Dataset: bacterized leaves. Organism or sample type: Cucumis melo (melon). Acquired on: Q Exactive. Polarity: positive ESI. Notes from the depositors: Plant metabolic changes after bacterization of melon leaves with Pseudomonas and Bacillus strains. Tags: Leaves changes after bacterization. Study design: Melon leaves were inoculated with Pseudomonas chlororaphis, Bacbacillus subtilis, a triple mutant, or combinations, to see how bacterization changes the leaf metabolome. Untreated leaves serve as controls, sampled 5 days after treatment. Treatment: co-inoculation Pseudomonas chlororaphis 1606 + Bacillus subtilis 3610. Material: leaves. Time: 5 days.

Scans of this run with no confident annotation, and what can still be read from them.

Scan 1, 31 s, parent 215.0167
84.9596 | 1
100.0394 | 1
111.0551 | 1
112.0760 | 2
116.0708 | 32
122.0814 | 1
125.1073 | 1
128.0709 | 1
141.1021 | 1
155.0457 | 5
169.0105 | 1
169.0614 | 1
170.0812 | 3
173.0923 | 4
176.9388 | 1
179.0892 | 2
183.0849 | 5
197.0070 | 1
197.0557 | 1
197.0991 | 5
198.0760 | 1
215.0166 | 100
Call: Likely inorganic or metal-containing ion. This scan alone may not settle the call. Confidence 0.78.

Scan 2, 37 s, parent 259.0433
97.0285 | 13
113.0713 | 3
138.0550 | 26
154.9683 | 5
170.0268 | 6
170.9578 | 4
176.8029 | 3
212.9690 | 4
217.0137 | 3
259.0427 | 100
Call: Composition C8H12NaO8+; not identified further. Another ion of the same compound would help confirm this.

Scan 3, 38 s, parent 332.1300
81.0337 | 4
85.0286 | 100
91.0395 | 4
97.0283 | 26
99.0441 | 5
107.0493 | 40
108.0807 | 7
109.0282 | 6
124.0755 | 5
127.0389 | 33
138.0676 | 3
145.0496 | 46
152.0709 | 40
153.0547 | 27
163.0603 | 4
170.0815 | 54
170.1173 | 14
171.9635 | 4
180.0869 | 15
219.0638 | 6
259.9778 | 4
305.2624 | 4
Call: Small ions: 170.0815 C8H12NO3+, 153.0547 C8H9O3+, 152.0709 C8H10NO2+, 108.0807 C7H10N+, 107.0493 C7H7O+, 85.0286 C4H5O2+. No confident formula. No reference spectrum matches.

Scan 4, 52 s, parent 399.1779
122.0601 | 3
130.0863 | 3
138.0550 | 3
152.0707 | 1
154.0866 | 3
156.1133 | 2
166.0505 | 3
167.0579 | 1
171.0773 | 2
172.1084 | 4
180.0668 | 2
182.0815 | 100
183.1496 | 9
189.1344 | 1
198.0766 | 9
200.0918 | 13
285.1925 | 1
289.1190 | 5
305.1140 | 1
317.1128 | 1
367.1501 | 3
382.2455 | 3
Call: Ranked ion formulas (unconfirmed): C18H27N2O8+ 0.13. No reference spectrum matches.

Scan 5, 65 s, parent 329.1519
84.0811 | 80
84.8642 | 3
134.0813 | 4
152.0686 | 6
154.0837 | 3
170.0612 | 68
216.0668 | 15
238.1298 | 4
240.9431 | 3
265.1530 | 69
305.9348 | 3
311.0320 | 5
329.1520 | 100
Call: Best ion formula, uncertain: C13H26N2NaO4S+. Confidence 0.66.
Assigned peaks: m/z 84.0811 C5H10N+; m/z 134.0813 C5H12NO3+ (loss of C8H14NNaOS); m/z 152.0686 C6H11NNaO2+ (loss of C7H15NO2S); m/z 154.0837 C6H13NNaO2+ (loss of C7H13NO2S); m/z 216.0668 C7H15NNaO3S+ (loss of C6H11NO); m/z 265.1530 C12H22N2NaO3+ (loss of CH4OS); m/z 329.1520 precursor

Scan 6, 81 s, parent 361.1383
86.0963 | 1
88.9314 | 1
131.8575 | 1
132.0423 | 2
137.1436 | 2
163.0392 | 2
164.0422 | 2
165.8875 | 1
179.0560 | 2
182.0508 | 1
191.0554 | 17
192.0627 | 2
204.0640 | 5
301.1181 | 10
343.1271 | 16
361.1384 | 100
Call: Ion C16H22N2NaO6+, likely [M+Na]+ of C16H22N2O6; structure open. Another ion of the same compound would help confirm this. Confidence 0.84.
Assigned peaks: m/z 86.0963 C5H12N+; m/z 132.0423 C6H7NNaO+; m/z 163.0392 C9H7O3+ (loss of C7H15N2NaO3); m/z 179.0560 C6H11O6+ (loss of C10H11N2Na); m/z 191.0554 C7H11O6+ (loss of C9H11N2Na); m/z 192.0627 C8H11NNaO3+ (loss of C8H11NO3); m/z 204.0640 C9H11NNaO3+ (loss of C7H11NO3); m/z 301.1181 C16H17N2O4+ (loss of H5NaO2); m/z 343.1271 C16H20N2NaO5+ (loss of H2O); m/z 361.1384 precursor

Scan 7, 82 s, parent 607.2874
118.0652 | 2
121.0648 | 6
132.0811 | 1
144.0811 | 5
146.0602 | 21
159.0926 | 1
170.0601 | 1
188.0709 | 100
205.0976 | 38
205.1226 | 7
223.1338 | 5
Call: Small ions: 121.0648 C8H9O+. Ranked ion formulas (unconfirmed): C30H43N2O11+ 0.29. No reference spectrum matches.

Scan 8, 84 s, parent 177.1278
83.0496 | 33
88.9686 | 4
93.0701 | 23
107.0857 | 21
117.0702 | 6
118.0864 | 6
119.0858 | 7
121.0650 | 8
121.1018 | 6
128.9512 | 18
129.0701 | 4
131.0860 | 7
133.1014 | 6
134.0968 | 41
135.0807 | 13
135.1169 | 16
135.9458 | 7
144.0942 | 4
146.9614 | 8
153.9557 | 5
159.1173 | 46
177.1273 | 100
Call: Ion C12H17O+, likely [M+H]+ of C12H16O; structure open. Confidence 0.74.
Assigned peaks: m/z 83.0496 C5H7O+ (loss of C7H10); m/z 93.0701 C7H9+ (loss of C5H8O); m/z 107.0857 C8H11+ (loss of C4H6O); m/z 117.0702 C9H9+ (loss of C3H8O); m/z 119.0858 C9H11+ (loss of C3H6O); m/z 121.0650 C8H9O+ (loss of C4H8); m/z 121.1018 C9H13+ (loss of C3H4O); m/z 129.0701 C10H9+ (loss of C2H8O); m/z 131.0860 C10H11+ (loss of C2H6O); m/z 133.1014 C10H13+ (loss of C2H4O); m/z 135.0807 C9H11O+ (loss of C3H6); m/z 135.1169 C10H15+ (loss of C2H2O); m/z 159.1173 C12H15+ (loss of H2O); m/z 177.1273 precursor

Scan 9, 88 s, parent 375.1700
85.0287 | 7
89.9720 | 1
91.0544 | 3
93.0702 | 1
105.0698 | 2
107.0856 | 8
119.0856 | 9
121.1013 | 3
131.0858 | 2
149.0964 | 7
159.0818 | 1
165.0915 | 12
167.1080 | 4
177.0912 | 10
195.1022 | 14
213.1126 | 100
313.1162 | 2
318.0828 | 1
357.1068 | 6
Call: Small ions: 149.0964 C10H13O+, 119.0856 C9H11+, 107.0856 C8H11+, 85.0287 C4H5O2+. No confident formula. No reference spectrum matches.

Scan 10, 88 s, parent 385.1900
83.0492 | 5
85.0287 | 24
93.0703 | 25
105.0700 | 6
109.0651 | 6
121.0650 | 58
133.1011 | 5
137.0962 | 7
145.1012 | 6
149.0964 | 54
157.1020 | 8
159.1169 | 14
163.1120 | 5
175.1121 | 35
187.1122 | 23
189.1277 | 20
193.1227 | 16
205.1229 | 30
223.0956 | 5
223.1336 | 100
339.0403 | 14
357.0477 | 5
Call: Small ions: 163.1120 C11H15O+, 159.1169 C12H15+, 157.1020 C12H13+, 149.0964 C10H13O+, 145.1012 C11H13+, 137.0962 C9H13O+, 121.0650 C8H9O+, 109.0651 C7H9O+, 105.0700 C8H9+, 93.0703 C7H9+, 85.0287 C4H5O2+. Ranked ion formulas (unconfirmed): C16H33O8S+ 0.10. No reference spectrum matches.

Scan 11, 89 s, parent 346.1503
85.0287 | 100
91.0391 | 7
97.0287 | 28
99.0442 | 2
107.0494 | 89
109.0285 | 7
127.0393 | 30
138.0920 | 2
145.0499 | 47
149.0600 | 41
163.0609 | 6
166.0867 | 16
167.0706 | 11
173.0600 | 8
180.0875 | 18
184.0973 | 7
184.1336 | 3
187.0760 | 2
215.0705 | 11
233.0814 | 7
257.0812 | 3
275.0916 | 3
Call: [M+NH4]+ of C15H20O8; a weak lead is O=C(O)CCc1ccc(OC2OC(CO)C(O)C(O)C2O)cc1 or something close to it. Class: Organooxygen compounds. Confidence 0.59.
Structure candidates for C15H20O8 [M+NH4]+, most likely first: O=C(O)CCc1ccc(OC2OC(CO)C(O)C(O)C2O)cc1 59%; COC(=O)Cc1ccc(OC2OC(CO)C(O)C(O)C2O)cc1 11%; Dihydromelilotoside, O=C(O)CCc1ccccc1OC1OC(CO)C(O)C(O)C1O 4%; none of these 26%
Assigned peaks: m/z 85.0287 C4H5O2+; m/z 91.0391 C3H7O3+; m/z 97.0287 C5H5O2+; m/z 107.0494 C7H7O+; m/z 109.0285 C6H5O2+; m/z 127.0393 C6H7O3+; m/z 145.0499 C6H9O4+; m/z 149.0600 C9H9O2+ (loss of C6H15NO6); m/z 163.0609 C6H11O5+ (loss of C9H13NO3); m/z 166.0867 C9H12NO2+ (loss of C6H12O6); m/z 167.0706 C9H11O3+ (loss of C6H13NO5); m/z 173.0600 C11H9O2+ (loss of C4H15NO6); m/z 180.0875 C6H14NO5+ (loss of C9H10O3); m/z 184.0973 C9H14NO3+ (loss of C6H10O5); m/z 215.0705 C13H11O3+ (loss of C2H13NO5); m/z 233.0814 C13H13O4+ (loss of C2H11NO4)

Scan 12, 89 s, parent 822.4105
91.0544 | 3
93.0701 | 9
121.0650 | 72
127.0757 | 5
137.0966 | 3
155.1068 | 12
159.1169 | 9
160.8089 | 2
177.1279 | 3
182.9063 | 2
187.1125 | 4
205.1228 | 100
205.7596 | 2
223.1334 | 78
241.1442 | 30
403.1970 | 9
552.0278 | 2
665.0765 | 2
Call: Small ions: 159.1169 C12H15+, 155.1068 C9H15O2+, 121.0650 C8H9O+, 93.0701 C7H9+. No confident formula. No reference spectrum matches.

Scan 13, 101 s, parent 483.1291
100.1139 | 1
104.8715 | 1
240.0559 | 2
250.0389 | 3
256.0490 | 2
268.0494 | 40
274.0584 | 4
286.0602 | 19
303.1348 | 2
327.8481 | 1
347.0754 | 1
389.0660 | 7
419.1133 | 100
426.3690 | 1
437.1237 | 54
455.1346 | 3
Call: Precursor loses CH2O2 to 437.1237, CH2O2 + H2O to 419.1133. Ranked ion formulas (unconfirmed): C17H27N2O12S+ 0.46. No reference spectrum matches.

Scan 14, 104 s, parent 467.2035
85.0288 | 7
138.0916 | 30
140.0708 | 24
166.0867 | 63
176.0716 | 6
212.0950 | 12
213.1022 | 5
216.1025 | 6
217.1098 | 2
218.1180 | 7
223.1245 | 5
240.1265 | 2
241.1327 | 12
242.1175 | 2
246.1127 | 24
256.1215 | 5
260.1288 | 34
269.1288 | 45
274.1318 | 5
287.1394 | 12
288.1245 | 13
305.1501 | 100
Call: Best ion formula, uncertain: C22H31N2O9+. Confidence 0.62.
Assigned peaks: m/z 85.0288 C4H5O2+; m/z 138.0916 C8H12NO+; m/z 140.0708 C7H10NO2+; m/z 166.0867 C9H12NO2+; m/z 176.0716 C10H10NO2+; m/z 212.0950 C13H12N2O+•; m/z 213.1022 C13H13N2O+; m/z 216.1025 C13H14NO2+; m/z 218.1180 C13H16NO2+; m/z 246.1127 C14H16NO3+; m/z 260.1288 C15H18NO3+; m/z 269.1288 C16H17N2O2+ (loss of C6H14O7); m/z 287.1394 C16H19N2O3+ (loss of C6H12O6); m/z 288.1245 C16H18NO4+ (loss of C6H13NO5); m/z 305.1501 C16H21N2O4+ (loss of C6H10O5)

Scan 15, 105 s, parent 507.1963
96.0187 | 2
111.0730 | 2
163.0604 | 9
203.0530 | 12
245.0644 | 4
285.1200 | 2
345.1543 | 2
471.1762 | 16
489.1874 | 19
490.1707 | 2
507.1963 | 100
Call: Ion C22H32N2NaO10+, likely [M+Na]+ of C22H32N2O10; structure open. Confidence 0.87.
Assigned peaks: m/z 163.0604 C6H11O5+; m/z 203.0530 C6H12NaO6+; m/z 245.0644 C8H14NaO7+; m/z 345.1543 C16H25O8+ (loss of C6H7N2NaO2); m/z 490.1707 C22H29NNaO10+ (loss of NH3); m/z 507.1963 precursor

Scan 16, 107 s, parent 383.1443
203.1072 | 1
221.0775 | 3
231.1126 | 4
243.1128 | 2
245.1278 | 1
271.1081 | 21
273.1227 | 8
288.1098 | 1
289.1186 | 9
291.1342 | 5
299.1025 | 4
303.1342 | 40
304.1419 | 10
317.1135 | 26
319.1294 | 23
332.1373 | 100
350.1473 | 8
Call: Ranked ion formulas (unconfirmed): C17H23N2O8+ 0.12. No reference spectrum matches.

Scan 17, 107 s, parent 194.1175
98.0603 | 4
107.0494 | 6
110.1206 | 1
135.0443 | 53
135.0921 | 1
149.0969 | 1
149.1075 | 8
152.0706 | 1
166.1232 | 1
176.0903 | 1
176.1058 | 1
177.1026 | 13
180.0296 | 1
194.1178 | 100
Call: Composition C11H16NO2+; not identified further. This scan alone may not settle the call. Confidence 0.90.
Assigned peaks: m/z 98.0603 C5H8NO+ (loss of C6H8O); m/z 107.0494 C7H7O+ (loss of C4H9NO); m/z 135.0443 C8H7O2+ (loss of C3H9N); m/z 194.1178 precursor

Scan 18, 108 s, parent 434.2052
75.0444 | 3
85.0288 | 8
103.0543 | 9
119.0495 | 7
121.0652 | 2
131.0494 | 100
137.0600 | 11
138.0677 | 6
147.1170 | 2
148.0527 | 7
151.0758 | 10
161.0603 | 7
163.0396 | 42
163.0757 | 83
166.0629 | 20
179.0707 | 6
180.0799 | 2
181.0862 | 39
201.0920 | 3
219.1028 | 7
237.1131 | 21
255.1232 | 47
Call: [M+NH4]+ of C19H28O10; a weak lead is COc1cc(C=CCO)ccc1OC(CO)COC1OC(CO)C(O)C(O)C1O or something close to it. Confidence 0.52.
Structure candidates for C19H28O10 [M+NH4]+, most likely first: COc1cc(C=CCO)ccc1OC(CO)COC1OC(CO)C(O)C(O)C1O 28%; COc1cc(C=CCOC(CO)COC2OC(CO)C(O)C(O)C2O)ccc1O 13%; none of these 59%
Assigned peaks: m/z 85.0288 C4H5O2+; m/z 103.0543 C8H7+; m/z 119.0495 C8H7O+; m/z 131.0494 C9H7O+; m/z 137.0600 C8H9O2+; m/z 151.0758 C9H11O2+; m/z 161.0603 C10H9O2+; m/z 163.0396 C9H7O3+; m/z 163.0757 C10H11O2+; m/z 166.0629 C9H10O3+•; m/z 179.0707 C10H11O3+; m/z 181.0862 C10H13O3+; m/z 219.1028 C13H15O3+; m/z 237.1131 C13H17O4+ (loss of C6H15NO6); m/z 255.1232 C13H19O5+ (loss of C6H13NO5)

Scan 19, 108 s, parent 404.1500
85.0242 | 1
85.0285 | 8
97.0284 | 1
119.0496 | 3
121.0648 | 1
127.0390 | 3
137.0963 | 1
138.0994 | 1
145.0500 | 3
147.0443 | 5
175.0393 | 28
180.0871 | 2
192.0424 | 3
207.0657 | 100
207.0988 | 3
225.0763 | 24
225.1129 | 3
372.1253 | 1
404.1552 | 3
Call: Ranked ion formulas (unconfirmed): C24H22NO5+ 0.89. If C24H22NO5+: main product ions: 225.0763 C11H13O5+, 207.0657 C11H11O4+, 175.0393 C10H7O3+, 147.0443 C9H7O2+, 85.0285 C4H5O2+. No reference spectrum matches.

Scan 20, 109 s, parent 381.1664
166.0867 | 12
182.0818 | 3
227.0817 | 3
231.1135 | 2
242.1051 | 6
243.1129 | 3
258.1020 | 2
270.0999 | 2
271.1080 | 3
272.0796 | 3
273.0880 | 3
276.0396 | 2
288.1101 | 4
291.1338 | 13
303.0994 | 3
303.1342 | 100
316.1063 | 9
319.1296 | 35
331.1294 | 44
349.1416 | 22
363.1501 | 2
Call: Ion C18H25N2O7+, likely [M+H]+ of C18H24N2O7; structure open. This scan alone may not settle the call. Confidence 0.85.
Assigned peaks: m/z 166.0867 C9H12NO2+; m/z 291.1338 C15H19N2O4+ (loss of C3H6O3); m/z 303.1342 C16H19N2O4+ (loss of C2H6O3); m/z 319.1296 C16H19N2O5+ (loss of C2H6O2); m/z 331.1294 C17H19N2O5+ (loss of CH6O2)

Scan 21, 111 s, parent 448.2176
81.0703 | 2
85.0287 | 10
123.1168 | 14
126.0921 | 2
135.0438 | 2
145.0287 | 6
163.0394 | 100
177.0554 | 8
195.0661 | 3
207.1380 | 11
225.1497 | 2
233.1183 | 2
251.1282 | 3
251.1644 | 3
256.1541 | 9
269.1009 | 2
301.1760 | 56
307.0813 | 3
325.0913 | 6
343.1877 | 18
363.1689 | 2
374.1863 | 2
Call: Small ions: 123.1168 C9H15+, 85.0287 C4H5O2+. No confident formula. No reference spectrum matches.

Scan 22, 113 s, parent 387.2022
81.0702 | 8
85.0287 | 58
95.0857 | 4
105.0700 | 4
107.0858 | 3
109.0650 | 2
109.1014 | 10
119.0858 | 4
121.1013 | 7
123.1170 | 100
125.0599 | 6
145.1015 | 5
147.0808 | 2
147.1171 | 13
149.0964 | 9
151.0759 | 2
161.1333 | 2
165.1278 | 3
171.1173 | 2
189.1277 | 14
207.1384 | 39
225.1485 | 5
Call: Ion C19H31O8+, likely [M+H]+ of C19H30O8; structure open. Class: Prenol lipids. Confidence 0.90.
Structure candidates for C19H30O8 [M+H]+, most likely first: CC(=O)C=C(O)C1=C(C)CC(OC2OC(CO)C(O)C(O)C2O)CC1(C)C 32%; CC(=O)C=CC12OC1(C)CC(OC1OC(CO)C(O)C(O)C1O)CC2(C)C 11%; Citroside A, CC(=O)C=C=C1C(C)(C)CC(O)CC1(C)OC1OC(CO)C(O)C(O)C1O 4%; none of these 53%
Assigned peaks: m/z 81.0702 C6H9+; m/z 85.0287 C4H5O2+; m/z 105.0700 C8H9+; m/z 109.1014 C8H13+; m/z 119.0858 C9H11+; m/z 121.1013 C9H13+; m/z 123.1170 C9H15+; m/z 125.0599 C7H9O2+; m/z 145.1015 C11H13+; m/z 147.1171 C11H15+; m/z 149.0964 C10H13O+; m/z 189.1277 C13H17O+ (loss of C6H14O7); m/z 207.1384 C13H19O2+ (loss of C6H12O6); m/z 225.1485 C13H21O3+ (loss of C6H10O5)
